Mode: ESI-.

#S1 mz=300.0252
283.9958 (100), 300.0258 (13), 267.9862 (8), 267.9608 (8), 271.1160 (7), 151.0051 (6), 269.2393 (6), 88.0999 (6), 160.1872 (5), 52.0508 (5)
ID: Tentative composition C16H11ClNOS-. This scan alone may not settle the call. Estimated probability 0.88. Eluted at 2.5 min.
Candidates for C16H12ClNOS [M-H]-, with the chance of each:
  CC1=C(C(=O)c2ccccc2)Sc2cc(Cl)ccc2N1 (7%)
  (7-chloro-1H-indol-3-yl)-(2-methylsulfanylphenyl)methanone, CSc1ccccc1C(=O)c1c[nH]c2c(Cl)cccc12 (4%)
  (4-chloro-1H-indol-3-yl)-(2-methylsulfanylphenyl)methanone, CSc1ccccc1C(=O)c1c[nH]c2cccc(Cl)c12 (3%)
  none of these (86%)
Peak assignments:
  283.9958 C15H7ClNOS- (CH4 lost)
  300.0258 C16H11ClNOS- (precursor)

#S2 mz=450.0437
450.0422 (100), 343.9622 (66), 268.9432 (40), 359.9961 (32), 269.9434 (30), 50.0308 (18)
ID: Likely inorganic or metal-containing ion. Estimated probability 0.80. Eluted at 2.5 min.

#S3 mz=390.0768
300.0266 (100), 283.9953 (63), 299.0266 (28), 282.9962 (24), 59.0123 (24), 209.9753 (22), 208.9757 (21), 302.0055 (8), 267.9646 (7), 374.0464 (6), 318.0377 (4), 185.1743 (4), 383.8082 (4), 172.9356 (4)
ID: Ranked ion formulas (unconfirmed): C17H16N3O6S-, score 0.84. The first would be C17H17N3O6S as [M-H]-. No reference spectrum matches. Eluted at 2.7 min.

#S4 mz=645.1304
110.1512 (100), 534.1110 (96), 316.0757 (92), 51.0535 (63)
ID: Tentative composition C26H29O19-. This scan alone may not settle the call. Eluted at 2.6 min.

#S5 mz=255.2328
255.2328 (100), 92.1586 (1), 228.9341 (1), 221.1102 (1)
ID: Tentative composition C16H31O2-. This scan alone may not settle the call. Eluted at 2.7 min.

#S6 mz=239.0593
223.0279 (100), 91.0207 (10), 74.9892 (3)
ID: Ranked ion formulas (unconfirmed): C11H12ClN2O2-, score 0.82. The first would be C11H13ClN2O2 as [M-H]-. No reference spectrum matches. Eluted at 2.5 min.

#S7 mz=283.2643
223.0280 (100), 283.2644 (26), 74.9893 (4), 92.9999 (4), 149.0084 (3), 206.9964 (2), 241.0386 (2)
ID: Tentative composition C18H35O2-. Much of the strong signal is not assigned to this ion. Eluted at 2.6 min.

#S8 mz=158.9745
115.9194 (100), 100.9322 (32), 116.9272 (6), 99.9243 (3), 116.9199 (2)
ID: Likely inorganic or metal-containing ion. Estimated probability 0.80. Eluted at 2.4 min.

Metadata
Source: Homo sapiens
MS platform: Thermo Scientific Q Exactive Orbitrap
Time: 12 months after transplantation
Method: lipidomics negative mode
Treatment: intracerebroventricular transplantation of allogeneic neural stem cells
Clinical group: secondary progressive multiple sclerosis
Material: cerebrospinal fluid
Sample: time group: FU12
Title: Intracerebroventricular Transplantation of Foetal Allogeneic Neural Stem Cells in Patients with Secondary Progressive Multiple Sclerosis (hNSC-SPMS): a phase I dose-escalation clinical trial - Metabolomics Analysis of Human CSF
